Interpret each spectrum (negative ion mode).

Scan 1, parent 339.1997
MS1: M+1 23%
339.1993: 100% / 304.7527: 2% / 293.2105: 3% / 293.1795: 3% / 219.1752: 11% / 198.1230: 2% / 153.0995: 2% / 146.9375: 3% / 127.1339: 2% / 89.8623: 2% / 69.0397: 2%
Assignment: Ion formula C19H31O3S-; adduct and structure open. A better scan would help confirm this. Observed at 1.9 min. CE 21.5.

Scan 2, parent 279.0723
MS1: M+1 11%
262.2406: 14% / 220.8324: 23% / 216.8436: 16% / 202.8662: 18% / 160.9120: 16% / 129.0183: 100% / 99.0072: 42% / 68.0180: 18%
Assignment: Best ion formula, uncertain: C10H15O9-. A better scan would help confirm this. Observed at 1.9 min. CE 21.5.

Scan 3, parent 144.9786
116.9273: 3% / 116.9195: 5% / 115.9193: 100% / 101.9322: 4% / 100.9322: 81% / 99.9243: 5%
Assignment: Reads as inorganic or metal-containing ion. The spectrum may be mixed. Observed at 1.9 min. CE 21.5.

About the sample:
Organism: Solanum lycopersicum
MS platform: Thermo Q Exactive Plus Orbitrap
Extract: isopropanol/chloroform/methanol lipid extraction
Treatment: control (no waterlogging)
Method: C30 reversed phase, negative mode
Material: roots
Strain: Moneymaker
Title: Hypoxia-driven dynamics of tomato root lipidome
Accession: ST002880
